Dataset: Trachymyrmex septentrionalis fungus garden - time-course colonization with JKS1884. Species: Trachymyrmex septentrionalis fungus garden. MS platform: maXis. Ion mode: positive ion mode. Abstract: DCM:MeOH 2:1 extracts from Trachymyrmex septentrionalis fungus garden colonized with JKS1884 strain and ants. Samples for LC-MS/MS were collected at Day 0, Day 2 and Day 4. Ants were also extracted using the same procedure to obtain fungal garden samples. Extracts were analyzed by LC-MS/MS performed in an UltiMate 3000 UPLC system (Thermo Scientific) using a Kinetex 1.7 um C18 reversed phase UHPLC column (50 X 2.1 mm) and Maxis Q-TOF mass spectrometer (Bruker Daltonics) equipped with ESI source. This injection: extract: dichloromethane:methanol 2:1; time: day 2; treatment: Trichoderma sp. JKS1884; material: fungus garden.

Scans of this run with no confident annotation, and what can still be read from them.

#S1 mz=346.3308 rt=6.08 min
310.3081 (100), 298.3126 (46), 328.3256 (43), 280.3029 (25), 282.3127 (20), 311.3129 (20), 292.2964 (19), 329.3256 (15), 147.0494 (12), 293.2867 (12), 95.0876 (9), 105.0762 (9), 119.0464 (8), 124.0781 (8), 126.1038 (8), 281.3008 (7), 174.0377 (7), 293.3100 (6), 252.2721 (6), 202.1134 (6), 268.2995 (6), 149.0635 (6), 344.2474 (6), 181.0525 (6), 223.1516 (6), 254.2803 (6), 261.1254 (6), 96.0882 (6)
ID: Best ion formula, uncertain: C20H44NO3+. This scan alone may not settle the call.

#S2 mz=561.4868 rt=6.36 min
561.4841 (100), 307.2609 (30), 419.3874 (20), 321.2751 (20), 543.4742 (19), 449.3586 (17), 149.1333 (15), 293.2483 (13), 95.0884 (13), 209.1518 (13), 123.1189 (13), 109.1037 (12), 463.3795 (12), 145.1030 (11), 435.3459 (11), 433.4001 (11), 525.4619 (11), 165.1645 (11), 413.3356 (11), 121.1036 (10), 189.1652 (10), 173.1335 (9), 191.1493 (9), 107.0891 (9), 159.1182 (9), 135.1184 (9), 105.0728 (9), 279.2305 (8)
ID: Small ions: 173.1335 C13H17+, 165.1645 C12H21+, 159.1182 C12H15+, 149.1333 C11H17+, 145.1030 C11H13+, 135.1184 C10H15+.

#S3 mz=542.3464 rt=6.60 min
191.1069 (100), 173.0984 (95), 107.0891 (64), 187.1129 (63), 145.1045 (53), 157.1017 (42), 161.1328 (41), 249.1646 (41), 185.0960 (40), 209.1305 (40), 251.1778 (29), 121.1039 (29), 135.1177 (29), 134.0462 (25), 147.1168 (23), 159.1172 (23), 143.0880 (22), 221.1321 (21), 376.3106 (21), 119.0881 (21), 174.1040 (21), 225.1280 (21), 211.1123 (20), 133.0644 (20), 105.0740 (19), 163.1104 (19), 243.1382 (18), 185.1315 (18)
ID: Small ions: 161.1328 C12H17+, 159.1172 C12H15+, 157.1017 C12H13+, 135.1177 C10H15+.

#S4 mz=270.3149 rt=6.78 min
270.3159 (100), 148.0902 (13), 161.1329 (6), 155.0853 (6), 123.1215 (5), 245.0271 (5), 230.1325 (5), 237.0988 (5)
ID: Best ion formula, uncertain: C18H40N+.

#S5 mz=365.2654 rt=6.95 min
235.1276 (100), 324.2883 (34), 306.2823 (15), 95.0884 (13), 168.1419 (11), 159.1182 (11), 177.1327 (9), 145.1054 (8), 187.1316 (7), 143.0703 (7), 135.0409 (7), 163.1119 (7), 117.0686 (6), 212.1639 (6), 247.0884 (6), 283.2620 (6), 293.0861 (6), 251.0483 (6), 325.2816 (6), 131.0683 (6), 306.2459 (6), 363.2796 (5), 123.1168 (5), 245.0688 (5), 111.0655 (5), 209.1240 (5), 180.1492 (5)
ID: Small ions: 159.1182 C12H15+, 123.1168 C9H15+.

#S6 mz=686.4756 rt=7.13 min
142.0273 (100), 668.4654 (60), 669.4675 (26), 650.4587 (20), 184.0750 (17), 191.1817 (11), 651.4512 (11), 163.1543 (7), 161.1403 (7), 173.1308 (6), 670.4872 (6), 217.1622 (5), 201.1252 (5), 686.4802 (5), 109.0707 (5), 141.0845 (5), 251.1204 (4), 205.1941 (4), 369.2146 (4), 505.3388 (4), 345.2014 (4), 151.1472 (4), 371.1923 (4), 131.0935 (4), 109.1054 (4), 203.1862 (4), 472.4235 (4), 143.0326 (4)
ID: Neutral losses: 2 H2O to 650.4587. Small ions: 161.1403 C6H17N4O+.

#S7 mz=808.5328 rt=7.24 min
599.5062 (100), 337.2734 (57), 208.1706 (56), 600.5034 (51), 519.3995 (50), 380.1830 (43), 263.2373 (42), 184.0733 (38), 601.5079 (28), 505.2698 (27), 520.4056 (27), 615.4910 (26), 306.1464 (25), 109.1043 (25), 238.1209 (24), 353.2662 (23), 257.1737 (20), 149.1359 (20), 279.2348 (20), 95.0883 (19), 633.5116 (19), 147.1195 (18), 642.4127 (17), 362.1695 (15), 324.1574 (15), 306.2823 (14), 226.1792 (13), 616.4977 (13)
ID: Unassigned.

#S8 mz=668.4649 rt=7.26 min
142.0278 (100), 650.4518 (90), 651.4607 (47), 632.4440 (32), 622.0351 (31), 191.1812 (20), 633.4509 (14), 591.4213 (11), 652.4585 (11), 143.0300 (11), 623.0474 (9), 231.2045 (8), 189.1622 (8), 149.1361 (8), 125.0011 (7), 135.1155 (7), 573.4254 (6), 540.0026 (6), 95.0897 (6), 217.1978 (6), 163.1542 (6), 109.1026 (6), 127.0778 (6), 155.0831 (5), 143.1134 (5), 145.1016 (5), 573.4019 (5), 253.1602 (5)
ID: Small ions: 145.1016 C11H13+, 109.1026 C8H13+. Ranked ion formulas (unconfirmed): C35H68NNaO7P+ 0.15.

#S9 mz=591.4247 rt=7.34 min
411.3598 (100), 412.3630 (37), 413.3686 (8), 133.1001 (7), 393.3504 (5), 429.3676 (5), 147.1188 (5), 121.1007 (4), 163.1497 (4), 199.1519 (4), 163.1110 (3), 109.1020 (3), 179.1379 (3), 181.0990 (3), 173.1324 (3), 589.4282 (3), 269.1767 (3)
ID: Best ion formula, uncertain: C35H59O7+. This scan alone may not settle the call.

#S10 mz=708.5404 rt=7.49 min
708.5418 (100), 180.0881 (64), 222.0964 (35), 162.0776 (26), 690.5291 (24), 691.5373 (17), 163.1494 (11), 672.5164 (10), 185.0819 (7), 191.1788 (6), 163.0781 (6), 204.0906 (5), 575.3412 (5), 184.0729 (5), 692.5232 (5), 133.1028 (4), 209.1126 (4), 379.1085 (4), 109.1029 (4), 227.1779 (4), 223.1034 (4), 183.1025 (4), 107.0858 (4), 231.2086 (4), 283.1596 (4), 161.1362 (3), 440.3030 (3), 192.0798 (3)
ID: [M+H]+ of C41H73NO8; best candidate, uncertain: Bacteriohopanetetrol carbapseudopentose ether, CC(CCC(O)C(O)C(O)COC1C(N)C(O)C(O)C1(O)CO)C1CCC2(C)C1CCC1(C)C2CCC2C3(C)CCCC(C)(C)C3CCC21C. (p = 0.52).
Chance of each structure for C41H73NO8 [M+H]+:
- Bacteriohopanetetrol carbapseudopentose ether, CC(CCC(O)C(O)C(O)COC1C(N)C(O)C(O)C1(O)CO)C1CCC2(C)C1CCC1(C)C2CCC2C3(C)CCCC(C)(C)C3CCC21C, p=52%
- something else, p=48%
Assigned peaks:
- 708.5418: precursor
- 691.5373: C41H73NO7+•
- 440.3030: C24H42NO6+
- 185.0819: C9H13O4+
- 183.1025: C10H15O3+
- 180.0881: C6H14NO5+
- 163.1494: C12H19+
- 162.0776: C6H12NO4+
- 133.1028: C10H13+
- 107.0858: C8H11+

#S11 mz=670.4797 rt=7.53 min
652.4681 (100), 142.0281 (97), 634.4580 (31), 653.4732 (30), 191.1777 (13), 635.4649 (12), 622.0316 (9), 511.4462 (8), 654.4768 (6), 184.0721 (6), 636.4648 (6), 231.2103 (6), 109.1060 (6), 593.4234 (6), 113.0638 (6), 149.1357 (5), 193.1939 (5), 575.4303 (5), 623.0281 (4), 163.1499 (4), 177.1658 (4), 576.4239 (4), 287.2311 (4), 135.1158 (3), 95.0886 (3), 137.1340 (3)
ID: Ranked ion formulas (unconfirmed): C35H70NNaO7P+ 0.44.

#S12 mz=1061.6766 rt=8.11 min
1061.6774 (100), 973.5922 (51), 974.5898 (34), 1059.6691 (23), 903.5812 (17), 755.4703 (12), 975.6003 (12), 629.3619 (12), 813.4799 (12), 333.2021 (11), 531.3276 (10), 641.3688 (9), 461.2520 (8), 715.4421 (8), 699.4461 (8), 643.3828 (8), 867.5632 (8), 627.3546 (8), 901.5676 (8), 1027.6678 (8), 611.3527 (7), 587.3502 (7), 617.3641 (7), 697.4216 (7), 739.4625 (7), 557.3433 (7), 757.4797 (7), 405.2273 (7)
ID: Unknown.

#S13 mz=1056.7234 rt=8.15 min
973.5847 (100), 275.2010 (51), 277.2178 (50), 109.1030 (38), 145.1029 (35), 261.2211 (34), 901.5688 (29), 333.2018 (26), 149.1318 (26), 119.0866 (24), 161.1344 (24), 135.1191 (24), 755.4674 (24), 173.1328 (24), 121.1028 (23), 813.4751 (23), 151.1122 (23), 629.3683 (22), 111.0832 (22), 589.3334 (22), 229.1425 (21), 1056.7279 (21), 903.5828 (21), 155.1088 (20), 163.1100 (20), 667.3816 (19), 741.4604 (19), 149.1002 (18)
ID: Small ions: 173.1328 C13H17+, 161.1344 C12H17+, 145.1029 C11H13+, 121.1028 C9H13+, 119.0866 C9H11+.

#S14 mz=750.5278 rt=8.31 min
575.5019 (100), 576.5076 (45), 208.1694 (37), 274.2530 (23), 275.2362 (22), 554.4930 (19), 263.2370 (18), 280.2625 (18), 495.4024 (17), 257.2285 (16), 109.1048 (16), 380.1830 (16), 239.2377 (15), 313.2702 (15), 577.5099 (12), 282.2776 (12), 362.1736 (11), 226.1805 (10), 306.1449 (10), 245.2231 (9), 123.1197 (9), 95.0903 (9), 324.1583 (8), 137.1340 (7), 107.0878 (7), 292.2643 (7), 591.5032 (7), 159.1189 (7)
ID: Best ion formula, uncertain: C39H77NO10P+. (p = 0.77).
Assigned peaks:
- 591.5032: C37H67O5+
- 380.1830: C16H31NO7P+
- 362.1736: C16H29NO6P+
- 324.1583: C13H27NO6P+
- 292.2643: C19H34NO+
- 274.2530: C19H32N+
- 263.2370: C18H31O+
- 257.2285: C19H29+
- 239.2377: C16H31O+
- 226.1805: C13H24NO2+
- 208.1694: C13H22NO+
- 137.1340: C10H17+

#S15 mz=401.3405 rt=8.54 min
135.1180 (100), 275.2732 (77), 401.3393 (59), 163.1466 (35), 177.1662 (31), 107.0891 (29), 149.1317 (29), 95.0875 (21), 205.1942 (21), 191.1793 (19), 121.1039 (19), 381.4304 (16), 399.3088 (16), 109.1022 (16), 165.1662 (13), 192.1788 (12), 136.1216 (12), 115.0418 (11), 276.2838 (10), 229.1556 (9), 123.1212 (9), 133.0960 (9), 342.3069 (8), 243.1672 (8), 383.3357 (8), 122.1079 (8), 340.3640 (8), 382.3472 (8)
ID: Small ions: 135.1180 C10H15+, 109.1022 C8H13+.

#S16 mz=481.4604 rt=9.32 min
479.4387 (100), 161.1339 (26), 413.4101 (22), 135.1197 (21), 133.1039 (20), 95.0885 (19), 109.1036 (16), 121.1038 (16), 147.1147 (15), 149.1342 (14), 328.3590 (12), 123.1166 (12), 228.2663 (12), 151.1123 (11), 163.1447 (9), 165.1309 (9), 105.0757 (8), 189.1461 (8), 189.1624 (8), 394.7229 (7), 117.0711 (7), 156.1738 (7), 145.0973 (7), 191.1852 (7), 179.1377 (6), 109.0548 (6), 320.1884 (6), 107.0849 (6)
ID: Ion formula C31H61O3+; adduct and structure open. Another ion of the same compound would help confirm this.

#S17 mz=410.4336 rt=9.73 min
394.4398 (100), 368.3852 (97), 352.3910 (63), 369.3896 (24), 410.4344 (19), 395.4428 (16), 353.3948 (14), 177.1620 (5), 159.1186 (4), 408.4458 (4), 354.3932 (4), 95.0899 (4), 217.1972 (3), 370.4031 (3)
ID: Best ion formula, uncertain: C27H56NO+.

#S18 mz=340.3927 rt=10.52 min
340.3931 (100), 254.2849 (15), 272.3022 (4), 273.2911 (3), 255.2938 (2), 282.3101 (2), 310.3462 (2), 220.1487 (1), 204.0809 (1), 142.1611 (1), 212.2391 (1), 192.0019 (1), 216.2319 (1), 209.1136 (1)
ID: Ion formula C23H50N+; adduct and structure open. This scan alone may not settle the call. (p = 0.91).
Assigned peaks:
- 340.3931: precursor
- 254.2849: C17H36N+ (loss of C6H14)
- 212.2391: C14H30N+

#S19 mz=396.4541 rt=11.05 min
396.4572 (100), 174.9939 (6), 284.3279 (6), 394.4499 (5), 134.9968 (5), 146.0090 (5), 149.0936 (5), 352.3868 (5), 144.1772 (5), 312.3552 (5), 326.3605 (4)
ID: Best ion formula, uncertain: C27H58N+. This scan alone may not settle the call.
